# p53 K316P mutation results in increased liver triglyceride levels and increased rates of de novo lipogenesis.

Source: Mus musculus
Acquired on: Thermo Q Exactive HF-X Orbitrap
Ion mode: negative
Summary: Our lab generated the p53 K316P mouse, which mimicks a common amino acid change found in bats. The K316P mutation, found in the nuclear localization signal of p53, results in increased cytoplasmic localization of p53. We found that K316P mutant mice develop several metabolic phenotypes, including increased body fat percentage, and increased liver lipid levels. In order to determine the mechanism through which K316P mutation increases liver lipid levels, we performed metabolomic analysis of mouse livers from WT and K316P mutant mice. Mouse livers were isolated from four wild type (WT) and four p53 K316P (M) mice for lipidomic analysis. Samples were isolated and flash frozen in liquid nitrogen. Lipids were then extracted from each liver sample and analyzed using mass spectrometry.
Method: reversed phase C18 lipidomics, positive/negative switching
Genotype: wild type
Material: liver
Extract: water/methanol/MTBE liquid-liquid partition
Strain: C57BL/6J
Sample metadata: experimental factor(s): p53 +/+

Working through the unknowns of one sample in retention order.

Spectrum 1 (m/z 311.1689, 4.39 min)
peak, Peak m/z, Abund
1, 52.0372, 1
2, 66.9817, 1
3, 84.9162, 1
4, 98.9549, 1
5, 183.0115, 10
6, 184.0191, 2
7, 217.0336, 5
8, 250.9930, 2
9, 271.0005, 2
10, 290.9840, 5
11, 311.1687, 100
Likely formula C17H28O3S ([M-H]-, ion C17H27O3S-).

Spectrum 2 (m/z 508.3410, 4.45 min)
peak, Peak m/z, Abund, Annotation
1, 283.2642, 100, C18H35O2-
Tentative composition C25H51NO7P-. Class: Glycerophospholipids. (p = 0.84).
Possible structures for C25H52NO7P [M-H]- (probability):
CCCCCCCCCCCCCCCCCC(=O)OC(CO)COP(=O)(O)OCCN(C)C, p=0.07
CCCCCCCCCCCCCCCCCC(=O)OCC(O)COP(=O)(O)OCCN(C)C, p=0.05
something else, p=0.88

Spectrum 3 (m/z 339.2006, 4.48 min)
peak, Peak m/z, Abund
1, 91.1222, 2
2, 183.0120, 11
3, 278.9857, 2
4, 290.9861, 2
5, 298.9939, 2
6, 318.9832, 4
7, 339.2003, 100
Likely formula C19H32O3S ([M-H]-, ion C19H31O3S-).

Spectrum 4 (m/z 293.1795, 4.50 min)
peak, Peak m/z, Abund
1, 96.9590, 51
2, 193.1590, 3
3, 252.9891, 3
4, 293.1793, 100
Likely formula C14H30O4S ([M-H]-, ion C14H29O4S-).

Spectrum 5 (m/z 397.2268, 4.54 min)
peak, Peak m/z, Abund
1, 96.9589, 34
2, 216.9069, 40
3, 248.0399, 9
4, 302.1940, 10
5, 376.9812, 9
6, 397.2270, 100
Ion formula C18H37O7S-; adduct and structure open. This scan alone may not settle the call.

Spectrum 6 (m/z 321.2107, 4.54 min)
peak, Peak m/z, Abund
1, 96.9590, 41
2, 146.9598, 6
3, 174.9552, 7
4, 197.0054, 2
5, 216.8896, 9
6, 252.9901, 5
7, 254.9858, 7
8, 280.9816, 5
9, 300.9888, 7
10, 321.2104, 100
Likely formula C16H34O4S ([M-H]-, ion C16H33O4S-).

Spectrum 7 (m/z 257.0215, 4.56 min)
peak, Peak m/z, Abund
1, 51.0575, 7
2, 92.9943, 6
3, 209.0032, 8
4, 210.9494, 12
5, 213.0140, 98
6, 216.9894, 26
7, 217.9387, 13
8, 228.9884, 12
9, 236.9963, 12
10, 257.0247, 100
Reads as nickel adduct ion (NiC6H16N2O3Cl-). This scan alone may not settle the call. (p = 0.71)

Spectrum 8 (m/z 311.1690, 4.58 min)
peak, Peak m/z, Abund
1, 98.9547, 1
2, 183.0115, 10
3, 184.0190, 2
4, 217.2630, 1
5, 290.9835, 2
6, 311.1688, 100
Ion formula C17H27O3S-; adduct and structure open.

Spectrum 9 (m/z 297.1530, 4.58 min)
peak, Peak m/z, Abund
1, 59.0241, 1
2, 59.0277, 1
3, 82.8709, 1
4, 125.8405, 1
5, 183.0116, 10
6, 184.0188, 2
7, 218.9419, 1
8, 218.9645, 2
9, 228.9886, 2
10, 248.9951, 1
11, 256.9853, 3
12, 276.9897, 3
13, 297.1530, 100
Tentative composition C16H25O3S-. This scan alone may not settle the call.

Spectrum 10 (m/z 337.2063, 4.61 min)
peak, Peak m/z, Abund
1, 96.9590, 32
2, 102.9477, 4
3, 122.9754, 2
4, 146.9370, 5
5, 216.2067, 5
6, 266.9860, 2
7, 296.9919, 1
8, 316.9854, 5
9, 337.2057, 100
Likely formula C16H34O5S ([M-H]-, ion C16H33O5S-).

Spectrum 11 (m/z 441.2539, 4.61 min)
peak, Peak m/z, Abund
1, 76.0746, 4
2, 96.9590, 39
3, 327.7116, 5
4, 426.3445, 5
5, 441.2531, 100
Ion formula C20H41O8S-; adduct and structure open. This scan alone may not settle the call. The spectrum may be mixed.

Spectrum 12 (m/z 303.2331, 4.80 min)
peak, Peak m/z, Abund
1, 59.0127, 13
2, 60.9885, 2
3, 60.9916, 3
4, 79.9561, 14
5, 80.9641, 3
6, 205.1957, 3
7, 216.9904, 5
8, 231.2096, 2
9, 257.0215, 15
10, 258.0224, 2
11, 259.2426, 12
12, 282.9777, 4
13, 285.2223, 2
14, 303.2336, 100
Ion formula C20H31O2-; adduct and structure open.

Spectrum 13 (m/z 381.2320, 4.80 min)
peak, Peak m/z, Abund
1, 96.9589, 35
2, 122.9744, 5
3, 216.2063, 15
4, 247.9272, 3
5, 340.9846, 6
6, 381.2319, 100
Tentative composition C18H37O6S-. This scan alone may not settle the call.

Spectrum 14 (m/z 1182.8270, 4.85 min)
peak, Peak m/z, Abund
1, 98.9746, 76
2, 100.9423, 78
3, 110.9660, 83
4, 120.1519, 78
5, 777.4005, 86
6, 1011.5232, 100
Tentative composition C62H108N11O11-. Another ion of the same compound would help confirm this. Much of the strong signal is not assigned to this ion.

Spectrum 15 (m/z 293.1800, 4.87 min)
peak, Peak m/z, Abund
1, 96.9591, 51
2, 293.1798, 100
Likely formula C14H30O4S ([M-H]-, ion C14H29O4S-).

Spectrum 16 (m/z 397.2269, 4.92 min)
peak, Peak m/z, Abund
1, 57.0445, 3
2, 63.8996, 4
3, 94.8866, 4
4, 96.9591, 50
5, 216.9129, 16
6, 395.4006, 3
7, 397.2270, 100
Ion formula C18H37O7S-; adduct and structure open. This scan alone may not settle the call.

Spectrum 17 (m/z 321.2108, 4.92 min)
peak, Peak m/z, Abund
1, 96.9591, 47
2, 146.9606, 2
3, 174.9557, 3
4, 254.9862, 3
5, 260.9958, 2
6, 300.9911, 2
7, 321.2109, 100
Likely formula C16H34O4S ([M-H]-, ion C16H33O4S-).

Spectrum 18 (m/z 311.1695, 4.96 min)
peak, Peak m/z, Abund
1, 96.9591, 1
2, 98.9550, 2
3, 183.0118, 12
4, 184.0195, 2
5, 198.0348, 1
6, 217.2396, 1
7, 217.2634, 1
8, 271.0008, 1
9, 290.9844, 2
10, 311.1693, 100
Ion formula C17H27O3S-; adduct and structure open.

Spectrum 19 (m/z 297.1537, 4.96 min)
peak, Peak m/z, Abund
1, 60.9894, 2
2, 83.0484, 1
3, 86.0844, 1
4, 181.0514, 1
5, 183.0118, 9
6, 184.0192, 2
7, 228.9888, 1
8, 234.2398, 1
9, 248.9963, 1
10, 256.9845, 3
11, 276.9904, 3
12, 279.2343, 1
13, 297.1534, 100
Tentative composition C16H25O3S-. This scan alone may not settle the call.

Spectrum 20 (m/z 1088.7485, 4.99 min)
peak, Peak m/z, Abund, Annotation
1, 143.1185, 47, 
2, 155.0818, 53, C5H9N5O-•
3, 192.9713, 35, 
4, 197.1294, 100, C10H17N2O2-
5, 893.6185, 52, 
6, 1088.7560, 43, precursor
Tentative composition C55H98N11O11-. This scan alone may not settle the call. (p = 0.69)

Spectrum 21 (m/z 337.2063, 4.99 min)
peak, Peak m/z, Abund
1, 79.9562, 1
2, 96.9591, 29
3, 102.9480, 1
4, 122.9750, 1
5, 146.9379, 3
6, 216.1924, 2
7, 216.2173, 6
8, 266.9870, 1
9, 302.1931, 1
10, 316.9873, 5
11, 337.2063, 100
Likely formula C16H34O5S ([M-H]-, ion C16H33O5S-).

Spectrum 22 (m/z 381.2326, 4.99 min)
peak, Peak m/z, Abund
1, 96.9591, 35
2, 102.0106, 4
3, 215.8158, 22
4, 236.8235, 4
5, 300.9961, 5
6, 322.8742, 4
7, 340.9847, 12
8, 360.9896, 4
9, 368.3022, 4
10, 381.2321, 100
Likely formula C18H38O6S ([M-H]-, ion C18H37O6S-).

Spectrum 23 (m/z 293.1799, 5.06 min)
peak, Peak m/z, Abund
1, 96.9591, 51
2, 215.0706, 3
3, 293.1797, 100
Likely formula C14H30O4S ([M-H]-, ion C14H29O4S-).

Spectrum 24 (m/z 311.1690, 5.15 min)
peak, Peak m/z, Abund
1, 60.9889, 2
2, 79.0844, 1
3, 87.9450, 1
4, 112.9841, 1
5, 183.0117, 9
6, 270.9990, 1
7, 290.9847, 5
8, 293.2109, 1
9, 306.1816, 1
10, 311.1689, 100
Likely formula C17H28O3S ([M-H]-, ion C17H27O3S-).

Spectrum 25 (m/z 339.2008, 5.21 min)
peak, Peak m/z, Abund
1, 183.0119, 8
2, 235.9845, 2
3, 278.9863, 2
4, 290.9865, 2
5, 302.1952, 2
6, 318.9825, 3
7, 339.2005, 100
Likely formula C19H32O3S ([M-H]-, ion C19H31O3S-).
